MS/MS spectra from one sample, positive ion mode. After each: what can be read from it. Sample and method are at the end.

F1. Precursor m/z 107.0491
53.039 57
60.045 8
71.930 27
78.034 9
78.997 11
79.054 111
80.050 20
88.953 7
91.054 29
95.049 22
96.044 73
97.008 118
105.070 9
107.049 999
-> Composition C7H7O+; not identified further. It comes off at 87 s.

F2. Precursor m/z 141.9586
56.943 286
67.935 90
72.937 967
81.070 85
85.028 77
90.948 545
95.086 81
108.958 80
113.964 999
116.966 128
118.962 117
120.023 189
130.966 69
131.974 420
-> Likely inorganic or metal-containing ion. Estimated probability 0.80. It comes off at 77 s.

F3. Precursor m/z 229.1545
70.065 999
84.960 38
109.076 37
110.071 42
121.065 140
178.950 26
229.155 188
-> Ion formula probably C11H21N2O3+. May be an in-source fragment. Estimated probability 0.68. It comes off at 92 s.
Peaks:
- 70.065: C4H8N+
- 121.065: C8H9O+
- 229.155: C11H21N2O3+ (precursor)

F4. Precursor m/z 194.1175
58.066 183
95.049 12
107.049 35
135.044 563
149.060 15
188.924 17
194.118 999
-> Tentatively (4-carboxyphenyl)methyl-trimethylazanium, C[N+](C)(C)Cc1ccc(C(=O)O)cc1 (C11H16NO2, [M]+). Estimated probability 0.58. It comes off at 79 s.
Candidates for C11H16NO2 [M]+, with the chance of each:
- (4-carboxyphenyl)methyl-trimethylazanium, C[N+](C)(C)Cc1ccc(C(=O)O)cc1, p=0.58
- (3-carboxyphenyl)methyl-trimethylazanium, C[N+](C)(C)Cc1cccc(C(=O)O)c1, p=0.06
- other, p=0.36
Peaks:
- 58.066: C3H8N+
- 107.049: C7H7O+
- 135.044: C8H7O2+
- 194.118: C11H16NO2+ (precursor)

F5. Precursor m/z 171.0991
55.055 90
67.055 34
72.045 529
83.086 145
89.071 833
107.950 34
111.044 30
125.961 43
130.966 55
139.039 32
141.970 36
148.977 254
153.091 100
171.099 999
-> Ion formula probably C7H16NaO3+. Another ion of the same compound would help confirm this. It comes off at 95 s.

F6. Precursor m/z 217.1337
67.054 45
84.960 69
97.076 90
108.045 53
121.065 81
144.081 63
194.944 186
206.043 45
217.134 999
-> C13H17N2O+; most likely C13H16N2O as [M+H]+. No structure assigned. Estimated probability 0.79. It comes off at 91 s.
Candidates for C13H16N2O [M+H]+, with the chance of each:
- c1cnc2c(c1)CC1(CN3CCC1CC3)O2, p=0.11
- other, p=0.89
Peaks:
- 67.054: C5H7+
- 97.076: C5H9N2+
- 108.045: C6H6NO+
- 121.065: C8H9O+
- 144.081: C10H10N+
- 217.134: C13H17N2O+ (precursor)

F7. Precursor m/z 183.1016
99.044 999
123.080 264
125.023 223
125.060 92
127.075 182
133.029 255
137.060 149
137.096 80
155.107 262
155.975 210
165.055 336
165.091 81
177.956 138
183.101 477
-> C10H15O3+; most likely C10H14O3 as [M+H]+. No structure assigned. Estimated probability 0.84. It comes off at 82 s.
Peaks:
- 99.044: C5H7O2+
- 123.080: C8H11O+
- 125.023: C6H5O3+
- 125.060: C7H9O2+
- 127.075: C7H11O2+
- 137.060: C8H9O2+
- 137.096: C9H13O+
- 155.107: C9H15O2+
- 165.091: C10H13O2+
- 183.101: C10H15O3+ (precursor)

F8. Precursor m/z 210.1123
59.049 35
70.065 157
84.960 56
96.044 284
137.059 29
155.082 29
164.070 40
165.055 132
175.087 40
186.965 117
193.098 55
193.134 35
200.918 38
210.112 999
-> Ion formula probably C11H16NO3+. Estimated probability 0.76. It comes off at 82 s.
Peaks:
- 59.049: C3H7O+
- 70.065: C4H8N+
- 96.044: C5H6NO+
- 137.059: C8H9O2+
- 164.070: C9H10NO2+
- 165.055: C9H9O3+
- 210.112: C11H16NO3+ (precursor)

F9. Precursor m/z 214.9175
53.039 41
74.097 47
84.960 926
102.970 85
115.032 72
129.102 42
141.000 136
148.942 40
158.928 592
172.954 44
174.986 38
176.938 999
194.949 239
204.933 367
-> Likely inorganic or metal-containing ion. Estimated probability 0.80. It comes off at 83 s.

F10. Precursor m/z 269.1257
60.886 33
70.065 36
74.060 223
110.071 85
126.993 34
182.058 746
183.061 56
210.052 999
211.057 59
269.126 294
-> Tentatively Hypaphorine, C[N+](C)(C)C(Cc1c[nH]c2ccccc12)C(=O)O (C14H18N2O2, [M+Na]+). A better scan would help confirm this. Estimated probability 0.57. It comes off at 77 s.
Candidates, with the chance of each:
- Hypaphorine, C[N+](C)(C)C(Cc1c[nH]c2ccccc12)C(=O)O as [M+Na]+, p=0.57
- 3-(1H-indol-3-yl)-2-(propylamino)propanoic acid, CCCNC(Cc1c[nH]c2ccccc12)C(=O)O as [M+Na]+, p=0.21
- 3-(1H-indol-3-yl)-2-(propan-2-ylamino)propanoic acid, CC(C)NC(Cc1c[nH]c2ccccc12)C(=O)O as [M+Na]+, p=0.03
- other, p=0.19
Peaks:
- 74.060: C3H8NO+
- 182.058: C10H9NNaO+
- 210.052: C11H9NNaO2+
- 269.126: C14H18N2NaO2+ (precursor)

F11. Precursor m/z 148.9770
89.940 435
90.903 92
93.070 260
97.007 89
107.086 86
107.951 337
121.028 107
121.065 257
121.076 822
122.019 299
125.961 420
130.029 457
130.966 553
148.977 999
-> Reads as iron adduct ion (FeC2H7NO3+). Estimated probability 0.97. It comes off at 81 s.

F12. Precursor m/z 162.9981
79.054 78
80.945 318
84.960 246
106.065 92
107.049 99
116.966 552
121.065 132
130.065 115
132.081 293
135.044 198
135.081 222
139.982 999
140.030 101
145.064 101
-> Likely inorganic or metal-containing ion. A better scan would help confirm this. Estimated probability 0.78. It comes off at 76 s.

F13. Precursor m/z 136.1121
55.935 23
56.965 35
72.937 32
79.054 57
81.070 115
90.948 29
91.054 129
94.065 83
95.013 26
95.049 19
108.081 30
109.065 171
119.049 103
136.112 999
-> Composition C9H14N+; not identified further. Estimated probability 0.98. It comes off at 73 s.
Peaks:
- 79.054: C6H7+
- 81.070: C6H9+
- 91.054: C7H7+
- 94.065: C6H8N+
- 108.081: C7H10N+
- 136.112: C9H14N+ (precursor)

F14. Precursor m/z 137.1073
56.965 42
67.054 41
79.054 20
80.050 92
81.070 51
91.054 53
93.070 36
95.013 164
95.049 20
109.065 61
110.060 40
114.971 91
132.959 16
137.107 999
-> Ion formula probably C8H13N2+. It comes off at 80 s.

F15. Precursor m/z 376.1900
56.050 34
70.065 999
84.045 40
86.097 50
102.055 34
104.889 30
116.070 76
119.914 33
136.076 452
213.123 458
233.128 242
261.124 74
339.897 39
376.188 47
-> Tentative formulas, best first: C16H30N3O5S+ (score 0.52, explains 88%). Top candidate: [M+H]+ of C16H29N3O5S. If C16H30N3O5S+: fragments: 261.124 C14H17N2O3+, 233.128 C13H17N2O2+, 213.123 C10H17N2O3+, 136.076 C8H10NO+, 116.070 C5H10NO2+, 86.097 C5H12N+, 84.045 C4H6NO+, 70.065 C4H8N+. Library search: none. It comes off at 68 s.

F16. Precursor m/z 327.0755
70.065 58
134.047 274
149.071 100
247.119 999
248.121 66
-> Ion formula probably C12H15N4O5S+. Estimated probability 0.68. It comes off at 85 s.
Peaks:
- 70.065: C4H8N+
- 134.047: C7H6N2O+•
- 149.071: C8H9N2O+
- 247.119: C12H15N4O2+

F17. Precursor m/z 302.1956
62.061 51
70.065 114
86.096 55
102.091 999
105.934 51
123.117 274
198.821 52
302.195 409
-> Tentatively CC1(C)CC(OC(=O)CCC(=O)O)CC(C)(C)N1CCO (C15H27NO5, [M+H]+). Estimated probability 0.62. It comes off at 92 s.
Candidates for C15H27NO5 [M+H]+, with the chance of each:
- CC1(C)CC(OC(=O)CCC(=O)O)CC(C)(C)N1CCO, p=0.62
- CC1(C)CC(O)CC(C)(C)N1CCOC(=O)CCC(=O)O, p=0.05
- CCON1C(C)(C)CC(OC(=O)CCC(=O)O)CC1(C)C, p=0.04
- CC(O)N1C(C)(C)CC(OC(=O)CCC(=O)O)CC1(C)C, p=0.03
- other, p=0.26
Peaks:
- 62.061: C2H8NO+
- 70.065: C4H8N+
- 86.096: C5H12N+
- 102.091: C5H12NO+
- 123.117: C9H15+
- 302.195: C15H28NO5+ (precursor)

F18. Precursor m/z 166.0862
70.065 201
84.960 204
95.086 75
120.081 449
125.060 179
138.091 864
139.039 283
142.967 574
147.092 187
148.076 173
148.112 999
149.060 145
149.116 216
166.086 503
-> Composition C9H12NO2+; not identified further. It comes off at 68 s.

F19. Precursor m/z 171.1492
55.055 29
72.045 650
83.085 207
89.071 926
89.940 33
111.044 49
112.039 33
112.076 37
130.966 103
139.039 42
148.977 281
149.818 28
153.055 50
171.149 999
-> Tentatively 3-Cyclohexyl-1,1-dimethylurea, CN(C)C(=O)NC1CCCCC1 (C9H18N2O, [M+H]+). A better scan would help confirm this. Estimated probability 0.52. It comes off at 80 s.
Candidates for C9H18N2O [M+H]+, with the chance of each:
- 3-Cyclohexyl-1,1-dimethylurea, CN(C)C(=O)NC1CCCCC1, p=0.52
- other, p=0.48
Peaks:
- 72.045: C3H6NO+
- 83.085: C6H11+
- 89.071: C3H9N2O+
- 171.149: C9H19N2O+ (precursor)

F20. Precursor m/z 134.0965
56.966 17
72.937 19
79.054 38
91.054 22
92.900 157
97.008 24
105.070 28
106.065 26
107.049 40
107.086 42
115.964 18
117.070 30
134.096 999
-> Composition C9H12N+; not identified further. It comes off at 85 s.

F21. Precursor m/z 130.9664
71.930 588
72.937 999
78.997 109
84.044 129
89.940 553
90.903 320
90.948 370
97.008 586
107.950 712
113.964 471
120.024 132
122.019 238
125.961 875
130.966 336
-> Reads as iron adduct ion (FeC2H5NO2+). Estimated probability 0.97. It comes off at 72 s.

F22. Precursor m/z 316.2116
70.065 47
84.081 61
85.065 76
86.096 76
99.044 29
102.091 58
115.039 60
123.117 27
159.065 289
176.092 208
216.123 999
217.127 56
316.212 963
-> Tentatively COC(=O)CCC(=O)OCCN1C(C)(C)CC(O)CC1(C)C (C16H29NO5, [M+H]+). Estimated probability 0.65. It comes off at 81 s.
Candidates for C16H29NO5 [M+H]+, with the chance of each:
- COC(=O)CCC(=O)OCCN1C(C)(C)CC(O)CC1(C)C, p=0.65
- C=C(CC(=O)OC)OOCCN1C(C)(C)CC(O)CC1(C)C, p=0.06
- COC(=O)CCC(=O)OCCN1C(C)(C)CCC(O)C1(C)C, p=0.03
- other, p=0.26
Peaks:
- 70.065: C4H8N+
- 84.081: C5H10N+
- 85.065: C5H9O+
- 86.096: C5H12N+
- 102.091: C5H12NO+
- 115.039: C5H7O3+
- 159.065: C7H11O4+
- 176.092: C7H14NO4+
- 216.123: C10H18NO4+
- 316.212: C16H30NO5+ (precursor)

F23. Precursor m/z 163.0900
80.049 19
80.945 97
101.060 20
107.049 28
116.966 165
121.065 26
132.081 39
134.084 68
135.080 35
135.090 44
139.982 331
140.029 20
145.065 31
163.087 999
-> No formula scored well. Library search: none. It comes off at 92 s.

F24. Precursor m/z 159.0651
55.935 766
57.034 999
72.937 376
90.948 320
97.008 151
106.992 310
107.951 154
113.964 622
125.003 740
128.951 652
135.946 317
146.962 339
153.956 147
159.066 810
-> Ion formula probably C7H11O4+. A better scan would help confirm this. Some main peaks are unassigned, so the spectrum may be mixed. It comes off at 66 s.

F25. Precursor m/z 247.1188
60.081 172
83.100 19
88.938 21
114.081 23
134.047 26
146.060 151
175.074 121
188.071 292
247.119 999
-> Ion formula probably C12H15N4O2+. A better scan would help confirm this. Estimated probability 0.81. It comes off at 84 s.
Peaks:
- 60.081: C3H10N+
- 146.060: C9H8NO+
- 175.074: C9H9N3O+•
- 188.071: C11H10NO2+
- 247.119: C12H15N4O2+ (precursor)

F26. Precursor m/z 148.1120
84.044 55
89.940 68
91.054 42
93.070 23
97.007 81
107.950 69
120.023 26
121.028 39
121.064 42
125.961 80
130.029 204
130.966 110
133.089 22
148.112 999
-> Composition C10H14N+; not identified further. Another ion of the same compound would help confirm this. It comes off at 67 s.

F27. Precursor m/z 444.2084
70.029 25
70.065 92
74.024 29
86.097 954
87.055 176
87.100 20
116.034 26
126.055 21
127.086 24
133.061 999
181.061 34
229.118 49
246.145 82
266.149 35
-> C18H30N5O8+; most likely C18H29N5O8 as [M+H]+. No structure assigned. Estimated probability 0.87. It comes off at 64 s.
Candidates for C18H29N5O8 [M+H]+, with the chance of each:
- CC(C)CC(NC(=O)C(CO)NC(=O)C1CCC(=O)N1)C(=O)NC(CC(N)=O)C(=O)O (in silico), p=0.16
- other, p=0.84
Peaks:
- 70.065: C4H8N+
- 86.097: C5H12N+
- 87.055: C3H7N2O+
- 133.061: C4H9N2O3+
- 229.118: C10H17N2O4+
- 246.145: C10H20N3O4+

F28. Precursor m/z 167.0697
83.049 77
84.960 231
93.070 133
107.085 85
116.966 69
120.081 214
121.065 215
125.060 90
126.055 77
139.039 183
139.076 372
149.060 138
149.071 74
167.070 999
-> Mass differences fit H2O to 149.060, CO to 139.076, C2H4 to 139.039, CH2O2 to 121.065. Fragments with one fitting formula: 139.076 C8H11O2+, 139.039 C7H7O3+, 126.055 C6H8NO2+, 125.060 C7H9O2+, 121.065 C8H9O+, 107.085 C8H11+, 93.070 C7H9+, 83.049 C5H7O+. No formula scored well. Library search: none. It comes off at 87 s.

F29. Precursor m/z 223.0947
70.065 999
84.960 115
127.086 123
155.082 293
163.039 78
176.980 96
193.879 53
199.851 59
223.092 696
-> Fragments with one fitting formula: 155.082 C7H11N2O2+, 127.086 C6H11N2O+, 70.065 C4H8N+. No formula scored well. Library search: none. It comes off at 83 s.

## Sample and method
Sample origin: Homo sapiens
Mass spectrometer: Q Exactive
Study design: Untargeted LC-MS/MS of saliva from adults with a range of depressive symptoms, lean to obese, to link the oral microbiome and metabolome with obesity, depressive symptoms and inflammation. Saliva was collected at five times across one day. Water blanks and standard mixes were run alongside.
Extract: 80% methanol
Material: saliva
Time: waking
Dataset: SEED - Saliva Dataset
